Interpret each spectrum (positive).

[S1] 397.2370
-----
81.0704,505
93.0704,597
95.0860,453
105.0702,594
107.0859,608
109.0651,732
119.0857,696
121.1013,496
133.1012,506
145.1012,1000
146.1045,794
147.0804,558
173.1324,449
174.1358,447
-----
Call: Tentative composition C25H33O4+. (p = 0.80). Observed at 735 s.
Chance of each structure for C25H32O4 [M+H]+: CC(C=CC=C(C)CCCc1ccoc1)=CCCC(C)C=C1OC(=O)C(C)=C1O: 0.13; CC(=CC1C=C(C)C2CCC(C)C2C12OC(O)=C(C)C2=O)CCCc1ccoc1: 0.09; CC(=CC=CC1(C)CCCc2ccoc21)CCCC(C)C=C1OC(=O)C(C)=C1O: 0.04; other: 0.74

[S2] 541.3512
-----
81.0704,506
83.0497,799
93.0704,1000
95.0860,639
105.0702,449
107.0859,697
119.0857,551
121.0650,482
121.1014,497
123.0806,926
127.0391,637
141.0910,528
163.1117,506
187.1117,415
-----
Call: Ion C33H49O6+, likely [M+H]+ of C33H48O6; structure open. (p = 0.74). Observed at 724 s.
Chance of each structure for C33H48O6 [M+H]+: Leptomycin, CCC(C=CC1OC(=O)C=CC1C)=CC(C)CC=CC(C)=CC(C)C(=O)C(C)C(O)C(C)CC(C)=CC(=O)O: 0.19; other: 0.81

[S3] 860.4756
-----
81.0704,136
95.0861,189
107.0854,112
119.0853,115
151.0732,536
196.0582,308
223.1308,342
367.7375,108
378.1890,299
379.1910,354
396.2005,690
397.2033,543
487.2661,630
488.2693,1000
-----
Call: The ion is C44H71NNaO14+. Likely class: Macrolides and analogues. (p = 0.99). Observed at 727 s.

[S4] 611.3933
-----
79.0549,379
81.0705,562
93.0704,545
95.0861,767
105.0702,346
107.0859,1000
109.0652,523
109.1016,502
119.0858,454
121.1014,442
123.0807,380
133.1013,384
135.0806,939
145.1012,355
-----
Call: Low-mass fragments fit 135.0806 C9H11O+, 119.0858 C9H11+, 109.1016 C8H13+, 109.0652 C7H9O+, 107.0859 C8H11+, 95.0861 C7H11+, 93.0704 C7H9+, 81.0705 C6H9+. Candidate ion formulas, none certain: C37H55O7+ 0.73. The first would be C37H54O7 as [M+H]+. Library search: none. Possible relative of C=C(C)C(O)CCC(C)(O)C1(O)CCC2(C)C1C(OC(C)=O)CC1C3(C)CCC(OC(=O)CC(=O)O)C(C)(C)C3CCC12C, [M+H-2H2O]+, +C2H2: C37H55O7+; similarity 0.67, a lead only. Observed at 740 s.

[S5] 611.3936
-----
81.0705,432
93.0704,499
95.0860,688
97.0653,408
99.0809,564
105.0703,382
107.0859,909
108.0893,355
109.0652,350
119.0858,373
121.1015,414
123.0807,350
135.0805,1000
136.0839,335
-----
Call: Low-mass fragments fit 135.0805 C9H11O+, 121.1015 C9H13+, 107.0859 C8H11+, 99.0809 C6H11O+, 97.0653 C6H9O+, 95.0860 C7H11+, 93.0704 C7H9+, 81.0705 C6H9+. Candidate ion formulas, none certain: C37H55O7+ 0.73. The first would be C37H54O7 as [M+H]+. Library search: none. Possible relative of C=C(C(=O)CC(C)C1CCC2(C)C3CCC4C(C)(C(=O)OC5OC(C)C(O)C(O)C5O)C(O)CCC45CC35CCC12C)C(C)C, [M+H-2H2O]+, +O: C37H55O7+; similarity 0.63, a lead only. Observed at 751 s.

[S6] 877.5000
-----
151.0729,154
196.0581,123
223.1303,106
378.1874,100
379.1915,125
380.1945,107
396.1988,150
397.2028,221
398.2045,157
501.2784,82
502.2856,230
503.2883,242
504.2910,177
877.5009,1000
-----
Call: Formula: undetermined. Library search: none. Observed at 735 s.

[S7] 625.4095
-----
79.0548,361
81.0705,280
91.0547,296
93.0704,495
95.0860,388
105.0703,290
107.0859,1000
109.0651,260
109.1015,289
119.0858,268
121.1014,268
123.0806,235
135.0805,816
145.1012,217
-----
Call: Low-mass fragments fit 135.0805 C9H11O+, 109.1015 C8H13+, 107.0859 C8H11+, 105.0703 C8H9+, 95.0860 C7H11+, 93.0704 C7H9+, 91.0547 C7H7+, 79.0548 C6H7+. Commonly read as 91.0547 (benzyl or tropylium), though other structures fit. Candidate ion formulas, none certain: C38H57O7+ 0.76. The first would be C38H56O7 as [M+H]+. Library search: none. Observed at 738 s.

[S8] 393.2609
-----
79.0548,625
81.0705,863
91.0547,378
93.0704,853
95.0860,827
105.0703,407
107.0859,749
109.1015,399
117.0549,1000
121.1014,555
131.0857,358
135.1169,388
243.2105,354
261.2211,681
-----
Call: Low-mass fragments fit 121.1014 C9H13+, 117.0549 C5H9O3+, 107.0859 C8H11+, 105.0703 C8H9+, 95.0860 C7H11+, 93.0704 C7H9+, 81.0705 C6H9+, 79.0548 C6H7+. Formula: undetermined. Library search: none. Observed at 737 s.

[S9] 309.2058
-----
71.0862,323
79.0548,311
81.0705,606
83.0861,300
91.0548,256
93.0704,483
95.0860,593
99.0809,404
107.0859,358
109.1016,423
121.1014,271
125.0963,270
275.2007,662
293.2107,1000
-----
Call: The ion is C18H29O4+. (p = 0.99). Observed at 724 s.

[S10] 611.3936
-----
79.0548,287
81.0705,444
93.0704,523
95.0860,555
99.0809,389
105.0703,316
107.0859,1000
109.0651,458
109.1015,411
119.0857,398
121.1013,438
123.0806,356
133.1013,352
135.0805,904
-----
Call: Low-mass fragments fit 135.0805 C9H11O+, 121.1013 C9H13+, 119.0857 C9H11+, 109.1015 C8H13+, 109.0651 C7H9O+, 107.0859 C8H11+, 95.0860 C7H11+, 93.0704 C7H9+. Candidate ion formulas, none certain: C37H55O7+ 0.75. The first would be C37H54O7 as [M+H]+. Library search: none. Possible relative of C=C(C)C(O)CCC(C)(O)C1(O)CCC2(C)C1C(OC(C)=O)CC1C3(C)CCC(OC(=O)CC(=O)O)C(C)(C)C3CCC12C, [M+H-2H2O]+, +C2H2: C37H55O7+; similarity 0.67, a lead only. Observed at 739 s.

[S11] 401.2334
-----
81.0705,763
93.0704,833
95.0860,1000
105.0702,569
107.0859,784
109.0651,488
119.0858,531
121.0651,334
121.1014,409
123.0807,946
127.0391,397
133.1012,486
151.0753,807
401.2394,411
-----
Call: Low-mass fragments fit 123.0807 C8H11O+, 119.0858 C9H11+, 109.0651 C7H9O+, 107.0859 C8H11+, 105.0702 C8H9+, 95.0860 C7H11+, 93.0704 C7H9+, 81.0705 C6H9+. Formula: undetermined. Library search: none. Observed at 728 s.

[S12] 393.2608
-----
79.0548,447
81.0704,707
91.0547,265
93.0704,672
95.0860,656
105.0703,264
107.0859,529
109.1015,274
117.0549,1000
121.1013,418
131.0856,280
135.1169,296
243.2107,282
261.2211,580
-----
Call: Tentative composition C21H38NaO5+. This ion alone may not settle the call. (p = 0.60). Observed at 738 s.

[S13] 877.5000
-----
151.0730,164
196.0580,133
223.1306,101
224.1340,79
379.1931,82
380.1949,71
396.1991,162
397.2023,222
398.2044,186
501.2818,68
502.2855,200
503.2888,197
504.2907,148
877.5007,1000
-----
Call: Formula: undetermined. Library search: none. Observed at 731 s.

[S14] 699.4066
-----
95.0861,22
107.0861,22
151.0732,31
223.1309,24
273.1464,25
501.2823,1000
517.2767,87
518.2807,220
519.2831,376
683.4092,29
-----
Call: Ion C38H60NaO10+, likely [M+Na]+ of C38H60O10; structure open. (p = 0.87). Observed at 744 s.

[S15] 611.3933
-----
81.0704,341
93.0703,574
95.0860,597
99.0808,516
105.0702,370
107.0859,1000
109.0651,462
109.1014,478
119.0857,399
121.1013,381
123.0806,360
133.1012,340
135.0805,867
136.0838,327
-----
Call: Low-mass fragments fit 135.0805 C9H11O+, 119.0857 C9H11+, 109.1014 C8H13+, 109.0651 C7H9O+, 107.0859 C8H11+, 99.0808 C6H11O+, 95.0860 C7H11+, 93.0703 C7H9+. Candidate ion formulas, none certain: C37H55O7+ 0.58. The first would be C37H54O7 as [M+H]+. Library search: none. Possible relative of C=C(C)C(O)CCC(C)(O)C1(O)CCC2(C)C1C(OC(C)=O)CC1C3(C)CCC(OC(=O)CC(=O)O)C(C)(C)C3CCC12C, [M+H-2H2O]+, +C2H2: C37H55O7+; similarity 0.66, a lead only. Observed at 736 s.

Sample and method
Organism or sample type: Streptomyces scabies
Mass spectrometer: Q Exactive
Genotype: knockout
Extract: methanol
Medium: OBA
Title: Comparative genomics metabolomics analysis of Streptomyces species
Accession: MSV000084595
